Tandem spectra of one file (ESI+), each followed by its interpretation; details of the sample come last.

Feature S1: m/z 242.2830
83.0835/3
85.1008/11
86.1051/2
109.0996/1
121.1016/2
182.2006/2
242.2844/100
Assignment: Ion formula probably C16H36N+. Likely class: Organonitrogen compounds. Eluted at 9.9 min.

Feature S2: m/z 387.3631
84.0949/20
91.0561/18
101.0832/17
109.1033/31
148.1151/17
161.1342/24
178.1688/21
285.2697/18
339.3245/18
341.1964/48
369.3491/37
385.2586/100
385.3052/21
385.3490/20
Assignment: Ion formula C27H47O+; adduct and structure open. This scan alone may not settle the call. Eluted at 9.6 min.

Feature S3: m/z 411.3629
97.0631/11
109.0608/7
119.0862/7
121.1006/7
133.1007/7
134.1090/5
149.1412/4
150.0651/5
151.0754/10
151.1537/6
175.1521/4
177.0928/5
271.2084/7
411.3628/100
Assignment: Ion formula probably C29H47O+. This scan alone may not settle the call. Eluted at 9.4 min.

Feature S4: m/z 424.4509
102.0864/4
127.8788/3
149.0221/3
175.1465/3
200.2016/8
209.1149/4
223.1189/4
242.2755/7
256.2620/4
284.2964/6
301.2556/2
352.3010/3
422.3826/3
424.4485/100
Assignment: Ion formula probably C28H58NO+. Eluted at 10.0 min.

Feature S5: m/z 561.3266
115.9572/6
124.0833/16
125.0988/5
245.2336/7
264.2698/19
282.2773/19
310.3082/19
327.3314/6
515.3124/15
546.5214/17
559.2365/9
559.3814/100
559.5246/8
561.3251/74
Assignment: Ion formula probably C28H49O11+. This spectrum alone may not be enough to confirm it. Much of the strong signal is not assigned to this ion. Eluted at 9.9 min.

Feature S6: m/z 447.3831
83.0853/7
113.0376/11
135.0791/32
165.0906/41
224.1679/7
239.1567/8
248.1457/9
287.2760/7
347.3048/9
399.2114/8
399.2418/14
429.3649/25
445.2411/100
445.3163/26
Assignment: Ion formula probably C29H51O3+. Much of the strong signal is not assigned to this ion. Eluted at 9.5 min.

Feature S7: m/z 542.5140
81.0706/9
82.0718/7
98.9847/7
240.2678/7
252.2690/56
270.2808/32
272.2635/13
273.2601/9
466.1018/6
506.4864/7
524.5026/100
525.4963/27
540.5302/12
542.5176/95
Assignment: Precursor loses H2O to 524.5026. By mass alone: 81.0706 C6H9+. Eluted at 9.5 min.

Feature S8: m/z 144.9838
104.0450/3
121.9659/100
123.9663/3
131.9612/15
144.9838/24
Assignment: Ion formula probably C5H2N2NaS+. This scan alone may not settle the call. Much of the strong signal is not assigned to this ion. Eluted at 10.0 min.

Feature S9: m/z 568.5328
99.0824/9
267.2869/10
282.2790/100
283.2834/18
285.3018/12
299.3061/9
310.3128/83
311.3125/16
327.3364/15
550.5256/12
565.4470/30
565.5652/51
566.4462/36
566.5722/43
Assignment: Ion formula probably C35H70NO4+. Eluted at 9.8 min.

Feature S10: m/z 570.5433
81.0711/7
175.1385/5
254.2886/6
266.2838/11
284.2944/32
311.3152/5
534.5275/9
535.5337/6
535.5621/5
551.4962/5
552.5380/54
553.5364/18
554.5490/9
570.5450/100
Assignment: Ion formula C35H72NO4+; adduct and structure open. This scan alone may not settle the call. Eluted at 9.6 min.

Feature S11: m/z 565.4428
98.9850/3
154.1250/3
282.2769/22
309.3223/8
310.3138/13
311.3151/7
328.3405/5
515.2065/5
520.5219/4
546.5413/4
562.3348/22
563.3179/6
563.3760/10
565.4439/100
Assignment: Ion formula probably C32H62NaO6+. Another ion of the same compound would help confirm this. Eluted at 9.8 min.

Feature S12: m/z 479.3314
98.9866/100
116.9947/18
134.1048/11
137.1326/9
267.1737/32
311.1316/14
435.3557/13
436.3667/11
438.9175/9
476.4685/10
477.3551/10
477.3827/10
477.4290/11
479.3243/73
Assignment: By mass alone: 137.1326 C10H17+. Eluted at 9.8 min.

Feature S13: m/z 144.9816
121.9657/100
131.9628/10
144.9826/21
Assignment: Ion formula probably C2H7ClO3P+. Much of the strong signal is not assigned to this ion. Eluted at 10.0 min.

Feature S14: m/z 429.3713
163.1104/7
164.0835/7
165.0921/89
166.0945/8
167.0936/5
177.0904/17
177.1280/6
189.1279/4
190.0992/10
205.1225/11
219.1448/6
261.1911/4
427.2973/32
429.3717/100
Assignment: Ion formula C29H49O2+; adduct and structure open. This scan alone may not settle the call. Eluted at 9.7 min.

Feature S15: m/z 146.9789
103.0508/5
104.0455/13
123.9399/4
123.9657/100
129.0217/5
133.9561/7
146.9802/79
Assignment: Reads as inorganic or metal-containing ion. Eluted at 9.8 min.

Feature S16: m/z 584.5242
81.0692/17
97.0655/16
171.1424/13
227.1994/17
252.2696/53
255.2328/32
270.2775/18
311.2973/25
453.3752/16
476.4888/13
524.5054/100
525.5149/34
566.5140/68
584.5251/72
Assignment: Ion formula probably C35H70NO5+. Eluted at 9.7 min.

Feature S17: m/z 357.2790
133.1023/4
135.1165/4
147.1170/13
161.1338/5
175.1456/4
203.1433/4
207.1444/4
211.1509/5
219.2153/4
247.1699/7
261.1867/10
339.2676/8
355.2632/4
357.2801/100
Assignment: Ion formula C24H37O2+; adduct and structure open. Eluted at 9.7 min.

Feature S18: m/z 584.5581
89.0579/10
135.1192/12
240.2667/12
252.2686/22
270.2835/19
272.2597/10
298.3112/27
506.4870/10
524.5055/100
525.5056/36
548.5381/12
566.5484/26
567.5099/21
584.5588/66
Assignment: Ion formula C36H74NO4+; adduct and structure open. This scan alone may not settle the call. Eluted at 9.9 min.

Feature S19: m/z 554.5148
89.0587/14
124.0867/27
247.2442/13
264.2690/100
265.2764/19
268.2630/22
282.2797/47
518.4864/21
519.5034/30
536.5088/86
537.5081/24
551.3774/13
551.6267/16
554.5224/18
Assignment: Fragment formulas: 282.2797 C18H36NO+, 268.2630 C17H34NO+, 264.2690 C18H34N+. Probably Cer 34:1;O3, C34H67NO4, as [M+H]+. Eluted at 9.5 min.

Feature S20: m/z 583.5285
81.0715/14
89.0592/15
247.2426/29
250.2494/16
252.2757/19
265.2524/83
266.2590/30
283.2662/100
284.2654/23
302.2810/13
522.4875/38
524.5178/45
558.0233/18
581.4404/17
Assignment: Fragments: 265.2524 C18H33O+, 247.2426 C18H31+. Ion formula probably C36H71O5+. Eluted at 9.6 min.

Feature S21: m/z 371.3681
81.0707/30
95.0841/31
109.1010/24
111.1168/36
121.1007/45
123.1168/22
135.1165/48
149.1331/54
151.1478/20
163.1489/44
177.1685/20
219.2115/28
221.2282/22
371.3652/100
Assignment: Main product ions: 149.1331 C11H17+, 135.1165 C10H15+. Ion formula probably C27H47+. Eluted at 9.9 min.

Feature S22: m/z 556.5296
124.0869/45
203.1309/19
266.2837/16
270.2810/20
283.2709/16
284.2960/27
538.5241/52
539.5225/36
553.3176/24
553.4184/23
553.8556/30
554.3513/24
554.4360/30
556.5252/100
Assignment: Assigned ions: 284.2960 C18H38NO+, 266.2837 C18H36N+. Ion formula probably C34H70NO4+. Eluted at 9.8 min.

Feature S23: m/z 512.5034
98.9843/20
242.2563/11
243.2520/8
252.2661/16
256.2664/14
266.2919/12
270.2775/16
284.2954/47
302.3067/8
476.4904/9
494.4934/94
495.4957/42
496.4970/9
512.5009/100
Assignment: Probably Cer 32:0;O2, C32H65NO3, as [M+H]+. Eluted at 9.5 min.

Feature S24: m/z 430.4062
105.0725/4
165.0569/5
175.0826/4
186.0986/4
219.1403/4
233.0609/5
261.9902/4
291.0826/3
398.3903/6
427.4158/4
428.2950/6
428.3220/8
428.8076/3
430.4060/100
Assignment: Ion formula probably C29H52NO+. This scan alone may not settle the call. Eluted at 9.9 min.

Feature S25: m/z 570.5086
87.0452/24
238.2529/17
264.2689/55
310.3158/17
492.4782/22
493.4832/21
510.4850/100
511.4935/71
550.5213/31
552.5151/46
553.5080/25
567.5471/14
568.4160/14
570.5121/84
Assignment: Fragment formulas: 510.4850 C32H64NO3+, 264.2689 C18H34N+. Ion formula probably C34H68NO5+. Eluted at 9.4 min.

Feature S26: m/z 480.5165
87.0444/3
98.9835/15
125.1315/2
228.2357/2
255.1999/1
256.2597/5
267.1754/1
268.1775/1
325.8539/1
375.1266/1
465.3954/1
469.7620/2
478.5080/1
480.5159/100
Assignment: Ion formula probably C32H66NO+. This scan alone may not settle the call. Eluted at 9.5 min.

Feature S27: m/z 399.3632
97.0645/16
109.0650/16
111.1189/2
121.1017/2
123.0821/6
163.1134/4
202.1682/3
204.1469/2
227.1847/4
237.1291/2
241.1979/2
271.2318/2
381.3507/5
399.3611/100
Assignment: C28H47O+; most likely C28H46O as [M+H]+. No structure assigned. Eluted at 9.6 min.

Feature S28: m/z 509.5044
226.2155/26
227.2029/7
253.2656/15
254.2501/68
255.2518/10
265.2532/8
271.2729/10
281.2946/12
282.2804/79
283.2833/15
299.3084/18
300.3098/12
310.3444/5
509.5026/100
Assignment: Peaks explained: 310.3444 C21H44N+, 282.2804 C18H36NO+, 281.2946 C18H37N2+, 271.2729 C16H35N2O+, 265.2532 C18H33O+, 226.2155 C14H28NO+. C32H65N2O2+; most likely C32H64N2O2 as [M+H]+. No structure assigned. Eluted at 9.7 min.

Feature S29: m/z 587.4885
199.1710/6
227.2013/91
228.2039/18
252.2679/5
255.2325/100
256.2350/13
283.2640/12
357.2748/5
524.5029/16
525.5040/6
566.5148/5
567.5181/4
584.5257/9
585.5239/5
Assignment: Ion formula probably C34H67O7+. This scan alone may not settle the call. Eluted at 9.7 min.

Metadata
Species: Homo sapiens
Acquired on: maXis impact HD
Study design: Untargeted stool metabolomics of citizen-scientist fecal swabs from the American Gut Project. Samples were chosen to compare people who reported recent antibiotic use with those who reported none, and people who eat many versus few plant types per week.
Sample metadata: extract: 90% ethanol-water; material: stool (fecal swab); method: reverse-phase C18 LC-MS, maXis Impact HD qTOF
Project: American Gut Phase 1 - Metabolomics
MassIVE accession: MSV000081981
